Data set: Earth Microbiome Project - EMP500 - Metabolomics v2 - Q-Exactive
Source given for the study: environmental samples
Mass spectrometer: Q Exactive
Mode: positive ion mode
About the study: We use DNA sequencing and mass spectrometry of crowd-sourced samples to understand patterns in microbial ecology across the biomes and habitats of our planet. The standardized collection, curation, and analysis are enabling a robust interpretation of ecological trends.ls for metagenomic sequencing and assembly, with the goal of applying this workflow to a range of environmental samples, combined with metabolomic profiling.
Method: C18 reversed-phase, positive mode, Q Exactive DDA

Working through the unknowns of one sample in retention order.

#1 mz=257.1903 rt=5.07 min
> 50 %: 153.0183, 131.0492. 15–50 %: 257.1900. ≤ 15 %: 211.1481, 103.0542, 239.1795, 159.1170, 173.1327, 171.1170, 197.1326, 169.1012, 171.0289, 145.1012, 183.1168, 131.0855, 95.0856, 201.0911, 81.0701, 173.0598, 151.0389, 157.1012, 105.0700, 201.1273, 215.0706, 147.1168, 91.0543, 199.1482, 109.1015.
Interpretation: Ion formula C18H25O+; adduct and structure open.

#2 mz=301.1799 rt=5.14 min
> 50 %: 301.1794 [C19H25O3+ (precursor)], 255.2105. 15–50 %: 109.1013 [C8H13+], 95.0856 [C7H11+], 133.1012, 147.1169, 199.1482 [C15H19+], 173.1327, 255.1744 [C18H23O+], 159.1170, 283.2054, 81.0700 [C6H9+], 283.1693 [C19H23O2+], 197.1323 [C15H17+], 123.1168 [C9H15+], 107.0856 [C8H11+], 145.1012, 119.0855 [C9H11+], 121.1012, 131.0855, 105.0698 [C8H9+], 213.1278 [C15H17O+], 185.1325 [C14H17+], 135.1168, 93.0699 [C7H9+], 171.1170, 157.1014, 143.0855 [C11H11+].
Interpretation: Ion formula C19H25O3+; adduct and structure open. (p = 1.00)

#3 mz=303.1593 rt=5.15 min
> 50 %: 161.0598 [C10H9O2+]. 15–50 %: 285.1853, 243.1382 [C16H19O2+], 187.0755 [C12H11O2+], 303.1590 [C18H23O4+ (precursor)], 257.1902, 285.2214, 95.0856 [C7H11+], 107.0856 [C8H11+], 81.0701 [C6H9+], 109.1012 [C8H13+]. ≤ 15 %: 147.1169, 133.1012, 121.1012, 119.0855 [C9H11+], 159.1169, 93.0699 [C7H9+], 135.1168, 175.1117 [C12H15O+], 145.1013, 173.0599 [C11H9O2+], 149.0961 [C10H13O+], 123.1170 [C9H15+], 105.0699 [C8H9+], 243.1746, 239.1797, 225.1279 [C16H17O+], 173.1326.
Interpretation: Ion C18H23O4+, likely [M+H]+ of C18H22O4; structure open. (p = 0.72).
Candidates for C18H22O4 [M+H]+, with the chance of each: COC(=O)C1(C)CCCC2(C)c3ccc(O)cc3C(=O)CC12, p=10% | COC(=O)C1(C)CCCC2(C)c3cc(O)c(O)cc3C=CC12, p=8% | COC(=O)C1(C)CCCC2(C)c3cc(O)ccc3C(=O)CC12 (in silico), p=3% | none of these, p=79%

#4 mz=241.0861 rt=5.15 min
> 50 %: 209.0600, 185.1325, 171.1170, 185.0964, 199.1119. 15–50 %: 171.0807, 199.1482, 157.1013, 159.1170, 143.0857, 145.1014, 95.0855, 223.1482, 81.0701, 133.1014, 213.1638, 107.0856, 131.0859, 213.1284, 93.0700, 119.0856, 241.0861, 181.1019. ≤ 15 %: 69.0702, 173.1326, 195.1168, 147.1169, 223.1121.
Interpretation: Ion formula C15H13O3+; adduct and structure open.

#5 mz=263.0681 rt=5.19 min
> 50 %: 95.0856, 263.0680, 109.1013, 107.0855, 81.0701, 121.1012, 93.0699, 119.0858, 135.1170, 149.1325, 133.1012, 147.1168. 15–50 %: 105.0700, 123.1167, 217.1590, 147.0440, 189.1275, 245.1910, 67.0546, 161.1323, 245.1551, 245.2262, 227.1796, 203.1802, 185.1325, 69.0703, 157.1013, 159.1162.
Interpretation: Best ion formula, uncertain: C15H12NaO3+. This ion alone may not settle the call.

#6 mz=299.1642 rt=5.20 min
> 50 %: 253.1952, 299.1632 [C19H23O3+ (precursor)]. 15–50 %: 145.1012, 197.1325 [C15H17+], 211.1481 [C16H19+], 131.0856, 155.0855 [C12H11+], 171.1168, 107.0855 [C8H11+], 159.1169, 95.0856 [C7H11+], 121.1012, 183.1168 [C14H15+], 133.1012, 109.1012 [C8H13+], 147.1168. ≤ 15 %: 243.1381 [C16H19O2+], 169.1012 [C13H13+], 157.1013, 93.0699 [C7H9+], 281.1901, 225.1638 [C17H21+], 105.0699 [C8H9+], 143.0856 [C11H11+], 81.0701 [C6H9+], 119.0856 [C9H11+], 281.1540 [C19H21O2+], 253.1592 [C18H21O+].
Interpretation: Ion formula C19H23O3+; adduct and structure open. (p = 0.99)

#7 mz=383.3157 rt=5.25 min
> 50 %: 319.2247. 15–50 %: 365.3053 [C23H41O3+], 95.0856 [C7H11+], 81.0702 [C6H9+], 347.2951 [C23H39O2+], 57.0704 [C4H9+], 121.1011, 109.1013 [C8H13+], 93.0700 [C7H9+], 67.0545 [C5H7+], 137.0597 [C8H9O2+], 107.0856 [C8H11+]. ≤ 15 %: 135.1169, 71.0859 [C5H11+], 149.1329 [C11H17+], 133.1013, 119.0854 [C9H11+], 69.0702 [C5H9+], 141.1274 [C9H17O+], 173.1325, 83.0857 [C6H11+], 123.1168 [C9H15+], 149.0956 [C10H13O+], 161.1322 [C12H17+], 91.0544 [C7H7+], 171.1163, 105.0699 [C8H9+], 97.0648 [C6H9O+].
Interpretation: Ion C23H43O4+, likely [M+H]+ of C23H42O4; structure open. (p = 0.81)

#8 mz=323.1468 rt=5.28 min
> 50 %: 323.1473 [C15H24NaO6+ (precursor)]. 15–50 %: 251.1256 [C12H20NaO4+]. ≤ 15 %: 291.1012, 95.0854 [C7H11+], 121.1013, 263.1071, 107.0855 [C8H11+], 81.0700 [C6H9+], 109.1013 [C8H13+], 119.0855 [C9H11+], 171.1169, 231.0802, 137.0963 [C9H13O+], 135.1168, 93.0700 [C7H9+], 131.0856, 305.2115, 133.1013, 105.0699 [C8H9+], 145.1015, 147.1172, 161.1323 [C12H17+], 159.1171, 287.2002, 157.1012, 69.0704 [C5H9+], 308.1044, 123.1169 [C9H15+].
Interpretation: Best ion formula, uncertain: C15H24NaO6+. (p = 0.78)

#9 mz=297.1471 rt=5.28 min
> 50 %: 145.1013, 297.1470 [C19H21O3+ (precursor)], 251.1795. 15–50 %: 195.1169 [C15H15+], 236.1561 [C18H20+•], 282.1617, 209.1326 [C16H17+]. ≤ 15 %: 131.0856, 93.0700 [C7H9+], 95.0856 [C7H11+], 237.1638, 157.1013, 107.0856 [C8H11+], 169.1012 [C13H13+], 119.0856 [C9H11+], 81.0701 [C6H9+], 133.1013, 181.1012 [C14H13+], 183.1168 [C14H15+], 121.1012, 223.1483 [C17H19+], 143.0855 [C11H11+], 109.1013 [C8H13+], 171.1168, 69.0702 [C5H9+], 279.2325, 133.0648, 67.0546.
Interpretation: Best ion formula, uncertain: C19H21O3+. (p = 0.75)

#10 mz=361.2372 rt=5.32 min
> 50 %: 361.2355 [C22H33O4+ (precursor)], 301.1802 [C19H25O3+]. 15–50 %: 201.0909 [C13H13O2+], 343.1904, 283.1698 [C19H23O2+]. ≤ 15 %: 329.1749, 241.1587 [C17H21O+], 227.1072, 255.1743 [C18H23O+], 121.1013, 213.1277 [C15H17O+], 107.0859 [C8H11+], 343.2261 [C22H31O3+], 133.1012, 95.0856 [C7H11+], 81.0702 [C6H9+], 159.1169, 109.1018 [C8H13+], 241.1219, 315.2320 [C21H31O2+], 219.1021 [C13H15O3+], 173.1322, 213.0909, 105.0701 [C8H9+], 93.0700 [C7H9+], 119.0857 [C9H11+], 149.0961 [C10H13O+], 131.0856.
Interpretation: Ion formula C22H33O4+; adduct and structure open. A better scan would help confirm this. (p = 0.95)

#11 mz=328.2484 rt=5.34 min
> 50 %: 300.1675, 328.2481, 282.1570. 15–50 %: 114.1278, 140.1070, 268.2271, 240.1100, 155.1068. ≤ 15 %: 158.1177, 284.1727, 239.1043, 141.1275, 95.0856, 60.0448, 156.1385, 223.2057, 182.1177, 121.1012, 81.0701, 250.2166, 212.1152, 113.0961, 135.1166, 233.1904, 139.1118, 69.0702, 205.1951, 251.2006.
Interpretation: Best ion formula, uncertain: C18H34NO4+.

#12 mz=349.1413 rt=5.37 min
> 50 %: 349.1409 [C20H22NaO4+ (precursor)]. 15–50 %: 321.1461 [C19H22NaO3+]. ≤ 15 %: 285.1850, 331.1902, 303.1951, 107.0856 [C8H11+], 109.1012 [C8H13+], 289.1800, 121.1012, 95.0856 [C7H11+], 267.1745, 133.1012, 257.1895, 81.0701 [C6H9+], 243.1748, 119.0857 [C9H11+], 159.1172, 93.0697 [C7H9+], 105.0700 [C8H9+], 145.1015, 197.1326 [C15H17+], 167.1067 [C10H15O2+], 225.1639 [C17H21+], 123.1166 [C9H15+], 135.1168, 157.1009, 313.1794, 131.0855.
Interpretation: Best ion formula, uncertain: C20H22NaO4+. A better scan would help confirm this. (p = 0.69)

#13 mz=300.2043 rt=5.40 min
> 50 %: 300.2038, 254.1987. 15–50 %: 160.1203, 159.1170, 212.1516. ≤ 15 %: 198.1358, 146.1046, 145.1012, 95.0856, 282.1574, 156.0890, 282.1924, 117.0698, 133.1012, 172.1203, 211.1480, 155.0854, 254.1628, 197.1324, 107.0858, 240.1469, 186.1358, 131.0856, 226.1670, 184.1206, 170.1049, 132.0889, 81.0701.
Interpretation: Ion formula C20H27O2+; adduct and structure open. The selected precursor is its M+1 isotope peak.

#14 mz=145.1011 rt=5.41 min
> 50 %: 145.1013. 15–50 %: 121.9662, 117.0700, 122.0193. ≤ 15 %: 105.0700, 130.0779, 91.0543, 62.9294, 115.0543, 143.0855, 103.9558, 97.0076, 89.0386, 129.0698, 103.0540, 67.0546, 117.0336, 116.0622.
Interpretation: Ion formula C11H13+; adduct and structure open. A better scan would help confirm this.

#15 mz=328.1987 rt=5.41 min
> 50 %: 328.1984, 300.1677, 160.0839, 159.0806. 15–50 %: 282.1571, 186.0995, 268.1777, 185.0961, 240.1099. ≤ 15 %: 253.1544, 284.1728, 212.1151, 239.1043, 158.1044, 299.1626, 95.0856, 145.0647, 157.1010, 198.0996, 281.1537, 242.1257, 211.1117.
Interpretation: Losses from the precursor: C2H4 to 300.1677, C2H6O to 282.1571, C2H4O2 to 268.1777.

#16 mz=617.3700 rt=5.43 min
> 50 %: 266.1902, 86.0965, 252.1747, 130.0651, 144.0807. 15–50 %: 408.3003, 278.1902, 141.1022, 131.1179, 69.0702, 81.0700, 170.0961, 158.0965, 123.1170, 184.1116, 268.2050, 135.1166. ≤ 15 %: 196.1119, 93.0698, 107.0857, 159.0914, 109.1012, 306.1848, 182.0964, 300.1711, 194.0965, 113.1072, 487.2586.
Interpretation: Small ions: 170.0961 C12H12N+, 159.0914 C10H11N2+, 158.0965 C11H12N+, 144.0807 C10H10N+, 141.1022 C7H13N2O+, 131.1179 C6H15N2O+, 130.0651 C9H8N+, 123.1170 C9H15+, 113.1072 C6H13N2+, 109.1012 C8H13+, 107.0857 C8H11+, 93.0698 C7H9+, 86.0965 C5H12N+, 81.0700 C6H9+, 69.0702 C5H9+. Often a marker: 130.0651 (indole methylene), 86.0965 (leucine or isoleucine immonium); isomers are possible. Ranked ion formulas (unconfirmed): C36H49N4O5+, score 0.16.

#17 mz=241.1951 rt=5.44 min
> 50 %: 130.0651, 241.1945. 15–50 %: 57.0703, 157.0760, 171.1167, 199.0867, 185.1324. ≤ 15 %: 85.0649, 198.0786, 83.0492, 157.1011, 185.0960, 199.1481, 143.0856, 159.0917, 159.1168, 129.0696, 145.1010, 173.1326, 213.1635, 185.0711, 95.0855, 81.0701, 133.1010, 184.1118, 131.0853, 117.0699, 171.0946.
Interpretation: Best ion formula, uncertain: C18H25+.

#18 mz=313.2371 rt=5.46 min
> 50 %: 185.0960, 267.1742, 253.1949. 15–50 %: 159.0804 [C11H11O+], 109.1011 [C8H13+], 211.1117, 171.1166, 225.1276, 95.0855 [C7H11+], 131.0855, 145.1011, 197.0959, 81.0701 [C6H9+]. ≤ 15 %: 107.0855 [C8H11+], 197.1325 [C15H17+], 159.1167, 157.1011, 295.1688, 133.1010, 249.1640, 145.0647 [C10H9O+], 183.1167, 121.1012, 211.1471, 147.0805 [C10H11O+], 135.1167, 119.0855 [C9H11+], 93.0699 [C7H9+].
Interpretation: Ion C18H33O4+, likely [M+H]+ of C18H32O4; structure open. A better scan would help confirm this. (p = 0.70)

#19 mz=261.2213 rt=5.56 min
> 50 %: 261.2213 [C18H29O+ (precursor)], 243.2108 [C18H27+]. 15–50 %: 149.1326 [C11H17+], 147.1169, 95.0856 [C7H11+], 81.0701 [C6H9+], 121.1012, 161.1327 [C12H17+], 135.1168, 173.1331, 109.1013 [C8H13+], 187.1484 [C14H19+], 107.0856 [C8H11+]. ≤ 15 %: 93.0700 [C7H9+], 159.1171, 133.1012, 215.1800 [C16H23+], 119.0856 [C9H11+], 145.1012, 105.0700 [C8H9+], 123.1168 [C9H15+], 203.1795 [C15H23+], 163.1484 [C12H19+], 243.1701, 175.1482 [C13H19+], 165.1273 [C11H17O+], 131.0855, 97.1012 [C7H13+].
Interpretation: A weak lead: FA 18:3, C18H30O2, [M+H-H2O]+. (p = 0.57)
